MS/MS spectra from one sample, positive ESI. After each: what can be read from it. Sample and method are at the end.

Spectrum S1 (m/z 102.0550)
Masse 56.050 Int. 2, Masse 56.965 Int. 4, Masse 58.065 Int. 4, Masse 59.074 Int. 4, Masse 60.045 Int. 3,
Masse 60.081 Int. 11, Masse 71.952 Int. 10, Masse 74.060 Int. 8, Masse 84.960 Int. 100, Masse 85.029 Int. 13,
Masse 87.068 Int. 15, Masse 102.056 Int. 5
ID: Ion formula C4H8NO2+; adduct and structure open. Much of the strong signal is not assigned to this ion. The spectrum may be mixed. It comes off at 176 s. CE 32.

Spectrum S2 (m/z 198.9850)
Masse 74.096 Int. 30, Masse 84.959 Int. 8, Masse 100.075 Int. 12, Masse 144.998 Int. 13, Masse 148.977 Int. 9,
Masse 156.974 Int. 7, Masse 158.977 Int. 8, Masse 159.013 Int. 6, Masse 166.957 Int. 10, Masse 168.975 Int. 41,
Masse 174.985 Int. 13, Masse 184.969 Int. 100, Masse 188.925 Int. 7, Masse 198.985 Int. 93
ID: Reads as inorganic or metal-containing ion. Estimated probability 0.80. The spectrum may be mixed. It comes off at 176 s. CE 32.

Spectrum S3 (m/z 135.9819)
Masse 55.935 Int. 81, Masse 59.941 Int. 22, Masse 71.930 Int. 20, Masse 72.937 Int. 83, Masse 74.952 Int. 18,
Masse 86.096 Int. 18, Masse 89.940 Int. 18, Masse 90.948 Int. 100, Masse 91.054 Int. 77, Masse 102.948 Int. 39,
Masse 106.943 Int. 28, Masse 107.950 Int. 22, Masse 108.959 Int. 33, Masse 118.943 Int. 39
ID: Reads as inorganic or metal-containing ion. Estimated probability 0.80. The spectrum may be mixed. It comes off at 176 s. CE 32.

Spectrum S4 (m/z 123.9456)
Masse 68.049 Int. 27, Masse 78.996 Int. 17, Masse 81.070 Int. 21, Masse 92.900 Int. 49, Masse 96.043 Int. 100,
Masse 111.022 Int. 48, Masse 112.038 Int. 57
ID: Formula: undetermined. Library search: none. The spectrum may be mixed. It comes off at 176 s. CE 32.

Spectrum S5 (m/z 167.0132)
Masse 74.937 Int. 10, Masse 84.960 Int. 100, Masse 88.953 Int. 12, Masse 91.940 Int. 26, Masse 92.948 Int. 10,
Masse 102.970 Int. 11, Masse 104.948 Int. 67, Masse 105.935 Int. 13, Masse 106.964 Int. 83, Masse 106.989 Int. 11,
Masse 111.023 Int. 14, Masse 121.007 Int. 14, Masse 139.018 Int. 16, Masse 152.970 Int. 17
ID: Reads as inorganic or metal-containing ion. Estimated probability 0.65. The spectrum may be mixed. It comes off at 176 s. CE 32.

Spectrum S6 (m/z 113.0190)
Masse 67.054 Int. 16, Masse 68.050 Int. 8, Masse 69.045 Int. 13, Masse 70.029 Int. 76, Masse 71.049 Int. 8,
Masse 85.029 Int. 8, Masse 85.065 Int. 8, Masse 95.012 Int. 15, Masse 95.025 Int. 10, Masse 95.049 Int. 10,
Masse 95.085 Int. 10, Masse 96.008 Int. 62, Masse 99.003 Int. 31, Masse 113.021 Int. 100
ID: Formula: undetermined. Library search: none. The spectrum may be mixed. It comes off at 176 s. CE 32.

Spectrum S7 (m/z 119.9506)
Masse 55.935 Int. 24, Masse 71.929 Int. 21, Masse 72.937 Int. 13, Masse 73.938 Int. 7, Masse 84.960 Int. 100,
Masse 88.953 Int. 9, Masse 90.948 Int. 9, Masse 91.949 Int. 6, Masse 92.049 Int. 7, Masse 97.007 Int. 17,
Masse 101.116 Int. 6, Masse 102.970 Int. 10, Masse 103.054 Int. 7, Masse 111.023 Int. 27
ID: Reads as inorganic or metal-containing ion. Estimated probability 0.80. The spectrum may be mixed. It comes off at 176 s. CE 32.

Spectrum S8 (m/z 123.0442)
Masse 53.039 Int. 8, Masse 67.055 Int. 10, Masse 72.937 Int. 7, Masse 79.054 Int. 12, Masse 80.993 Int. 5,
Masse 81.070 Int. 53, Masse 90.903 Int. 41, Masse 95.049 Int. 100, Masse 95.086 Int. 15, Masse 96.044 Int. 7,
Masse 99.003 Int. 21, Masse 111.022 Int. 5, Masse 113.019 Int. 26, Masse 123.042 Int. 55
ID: C7H7O2+; most likely C7H6O2 as [M+H]+. No structure assigned. The spectrum may be mixed. It comes off at 176 s. CE 32.

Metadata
Source: Homo sapiens
Mass spectrometer: Thermo Q Exactive HF-X Orbitrap
Study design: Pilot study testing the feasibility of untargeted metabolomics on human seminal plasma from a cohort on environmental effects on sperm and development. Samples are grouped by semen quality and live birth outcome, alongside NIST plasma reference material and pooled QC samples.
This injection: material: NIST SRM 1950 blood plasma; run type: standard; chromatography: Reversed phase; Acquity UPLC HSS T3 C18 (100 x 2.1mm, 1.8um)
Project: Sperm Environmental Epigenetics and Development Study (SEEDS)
